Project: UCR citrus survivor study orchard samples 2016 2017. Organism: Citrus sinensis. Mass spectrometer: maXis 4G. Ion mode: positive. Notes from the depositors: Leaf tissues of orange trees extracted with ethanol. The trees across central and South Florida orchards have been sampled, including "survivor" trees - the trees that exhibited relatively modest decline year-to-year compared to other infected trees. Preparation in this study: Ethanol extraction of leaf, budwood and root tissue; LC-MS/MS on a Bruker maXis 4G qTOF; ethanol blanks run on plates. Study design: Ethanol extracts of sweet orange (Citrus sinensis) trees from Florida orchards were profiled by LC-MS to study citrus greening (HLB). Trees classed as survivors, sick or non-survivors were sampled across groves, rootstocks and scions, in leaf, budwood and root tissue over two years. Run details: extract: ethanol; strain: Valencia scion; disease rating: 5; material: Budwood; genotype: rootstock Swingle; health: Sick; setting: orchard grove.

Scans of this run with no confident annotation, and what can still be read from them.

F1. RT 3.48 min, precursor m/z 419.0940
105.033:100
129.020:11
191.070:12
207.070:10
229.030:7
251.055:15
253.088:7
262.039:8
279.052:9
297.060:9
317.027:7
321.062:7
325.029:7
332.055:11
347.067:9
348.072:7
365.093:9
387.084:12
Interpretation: Ion formula probably C20H19O10+. A better scan would help confirm this.
Peak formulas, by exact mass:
105.033: C7H5O+
191.070: C11H11O3+
251.055: C12H11O6+ loss of C8H8O4
279.052: C13H11O7+ loss of C7H8O3
297.060: C13H13O8+ loss of C7H6O2
317.027: C15H9O8+ loss of C5H10O2
321.062: C15H13O8+ loss of C5H6O2

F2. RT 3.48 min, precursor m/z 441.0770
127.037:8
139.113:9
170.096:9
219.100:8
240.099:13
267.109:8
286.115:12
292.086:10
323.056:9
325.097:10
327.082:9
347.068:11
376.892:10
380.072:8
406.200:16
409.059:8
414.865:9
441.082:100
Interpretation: Ion formula probably C20H18NaO10+. This ion alone may not settle the call.

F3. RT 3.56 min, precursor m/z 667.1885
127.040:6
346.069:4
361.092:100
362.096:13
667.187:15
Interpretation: Tentatively COc1cc(-c2cc(=O)c3c(O)c(OC)c(O)c(OC)c3o2)ccc1OC1OC(COC(=O)CC(C)(O)CC(=O)O)C(O)C(O)C1O or a related isomer (C30H34O17, [M+H]+). Likely class: Flavonoids.
Structure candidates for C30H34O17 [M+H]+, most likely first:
0.13 COc1cc(-c2cc(=O)c3c(O)c(OC)c(OC4OC(COC(=O)CC(C)(O)CC(=O)O)C(O)C(O)C4O)c(OC)c3o2)ccc1O
0.09 COc1cc(-c2cc(=O)c3c(O)c(OC)c(O)c(OC)c3o2)ccc1OC1OC(COC(=O)CC(C)(O)CC(=O)O)C(O)C(O)C1O
0.07 COc1cc(-c2cc(=O)c3c(O)c(OC)c(OC4OC(COC(=O)CC(C)(O)CC(=O)O)C(O)C(O)C4O)cc3o2)cc(OC)c1O (in silico)
0.71 other
Peak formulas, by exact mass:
127.040: C6H7O3+
361.092: C18H17O8+
667.187: precursor

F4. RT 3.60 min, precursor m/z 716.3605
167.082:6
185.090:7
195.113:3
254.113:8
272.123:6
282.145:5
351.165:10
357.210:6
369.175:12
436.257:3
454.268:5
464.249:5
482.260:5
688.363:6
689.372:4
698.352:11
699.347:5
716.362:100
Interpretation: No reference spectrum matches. Ranked ion formulas (unconfirmed): C33H54N3O14+ 0.18. Mass differences fit H2O to 698.352, CO to 688.363.

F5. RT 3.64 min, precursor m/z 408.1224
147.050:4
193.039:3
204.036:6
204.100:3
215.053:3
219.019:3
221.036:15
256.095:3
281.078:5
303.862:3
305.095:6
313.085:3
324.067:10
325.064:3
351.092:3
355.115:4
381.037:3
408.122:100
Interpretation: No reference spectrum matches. Ranked ion formulas (unconfirmed): C18H22N3O6S+ 0.77. The first would be C18H21N3O6S as [M+H]+. Under C18H22N3O6S+: peaks explained: 351.092 C17H19O6S+, 325.064 C17H13N2O3S+, 313.085 C13H17N2O5S+, 305.095 C15H17N2O3S+, 204.100 C12H14NO2+.

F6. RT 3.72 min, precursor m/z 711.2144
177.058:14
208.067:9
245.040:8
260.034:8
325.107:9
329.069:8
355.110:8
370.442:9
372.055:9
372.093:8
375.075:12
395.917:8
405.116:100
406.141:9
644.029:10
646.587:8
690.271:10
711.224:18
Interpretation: C32H39O18+; most likely C32H38O18 as [M+H]+. No structure assigned. A better scan would help confirm this.
Peak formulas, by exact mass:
325.107: C19H17O5+
329.069: C10H17O12+
355.110: C27H15O+
375.075: C11H19O14+
405.116: C20H21O9+

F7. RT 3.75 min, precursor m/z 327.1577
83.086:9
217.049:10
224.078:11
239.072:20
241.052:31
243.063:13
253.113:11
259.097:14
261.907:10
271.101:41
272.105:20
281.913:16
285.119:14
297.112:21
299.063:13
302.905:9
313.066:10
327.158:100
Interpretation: Ion formula probably C20H23O4+. A better scan would help confirm this.

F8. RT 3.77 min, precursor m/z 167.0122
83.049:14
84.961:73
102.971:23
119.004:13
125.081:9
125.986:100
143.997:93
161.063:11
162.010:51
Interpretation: Likely inorganic or metal-containing ion.

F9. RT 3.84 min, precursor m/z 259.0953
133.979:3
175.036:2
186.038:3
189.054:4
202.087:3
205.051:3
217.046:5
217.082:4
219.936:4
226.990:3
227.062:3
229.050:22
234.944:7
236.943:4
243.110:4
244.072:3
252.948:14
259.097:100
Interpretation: Ion formula C15H15O4+; adduct and structure open. A better scan would help confirm this.

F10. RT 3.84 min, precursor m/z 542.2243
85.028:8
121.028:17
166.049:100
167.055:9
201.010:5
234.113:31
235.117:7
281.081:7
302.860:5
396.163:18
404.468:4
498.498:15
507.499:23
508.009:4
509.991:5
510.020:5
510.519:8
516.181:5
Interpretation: C25H36NO12+; most likely C25H35NO12 as [M+H]+. No structure assigned.
Peak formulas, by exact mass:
85.028: C4H5O2+
121.028: C7H5O2+
166.049: C8H8NO3+
234.113: C13H16NO3+
281.081: C17H13O4+
396.163: C19H26NO8+ loss of C6H10O4

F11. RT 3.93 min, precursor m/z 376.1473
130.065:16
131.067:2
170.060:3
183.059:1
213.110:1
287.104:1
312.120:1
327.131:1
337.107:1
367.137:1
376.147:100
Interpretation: C18H22N3O6+; most likely C18H21N3O6 as [M+H]+. No structure assigned. A better scan would help confirm this.
Structure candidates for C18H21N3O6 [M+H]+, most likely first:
0.08 CC(NC(=O)CCC(NC(=O)Cc1c[nH]c2ccccc12)C(=O)O)C(=O)O (in silico)
0.03 CCOC(=O)C(NC(=O)C(Cc1c[nH]c2ccccc12)=NO)C(=O)OCC
0.89 other
Peak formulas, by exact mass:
130.065: C9H8N+
170.060: C11H8NO+
376.147: precursor

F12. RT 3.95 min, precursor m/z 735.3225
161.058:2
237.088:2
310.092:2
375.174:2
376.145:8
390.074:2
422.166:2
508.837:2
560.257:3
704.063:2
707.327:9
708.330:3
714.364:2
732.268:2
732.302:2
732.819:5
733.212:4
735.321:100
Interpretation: C37H44N8NaO7+; most likely C37H44N8O7 as [M+Na]+. No structure assigned. A better scan would help confirm this.
Peak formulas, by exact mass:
707.327: C36H44N8NaO6+ loss of CO
735.321: precursor

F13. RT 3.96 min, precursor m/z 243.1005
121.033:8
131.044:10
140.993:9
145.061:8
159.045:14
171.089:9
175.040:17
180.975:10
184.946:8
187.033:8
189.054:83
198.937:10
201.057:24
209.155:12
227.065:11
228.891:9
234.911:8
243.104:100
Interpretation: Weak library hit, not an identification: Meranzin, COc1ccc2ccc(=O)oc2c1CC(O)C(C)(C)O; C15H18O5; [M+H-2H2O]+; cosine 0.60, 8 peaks. No formula scored well.

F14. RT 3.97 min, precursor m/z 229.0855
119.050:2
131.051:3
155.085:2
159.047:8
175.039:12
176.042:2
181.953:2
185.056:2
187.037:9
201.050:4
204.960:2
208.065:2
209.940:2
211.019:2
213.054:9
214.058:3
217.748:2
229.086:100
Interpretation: Ion formula C14H13O3+; adduct and structure open. A better scan would help confirm this.

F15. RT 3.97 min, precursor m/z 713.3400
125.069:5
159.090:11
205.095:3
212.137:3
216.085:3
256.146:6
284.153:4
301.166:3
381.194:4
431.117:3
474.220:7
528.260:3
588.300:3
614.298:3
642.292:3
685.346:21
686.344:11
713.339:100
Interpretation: C37H45N8O7+; most likely C37H44N8O7 as [M+H]+. No structure assigned. Likely class: Carboxylic acids and derivatives. A better scan would help confirm this.
Structure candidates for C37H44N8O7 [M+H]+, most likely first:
0.19 CC1NC(=O)CNC(=O)CNC(=O)C(Cc2ccccc2)NC(=O)C(Cc2c[nH]c3ccccc23)NC(=O)C2CCCN2C(=O)C2CCCN2C1=O (in silico)
0.81 other
Peak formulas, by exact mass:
159.090: C10H11N2+
212.137: C5H18N5O4+
614.298: C34H40N5O6+ loss of C3H5N3O
642.292: C35H40N5O7+ loss of C2H5N3
685.346: C36H45N8O6+ loss of CO
713.339: precursor
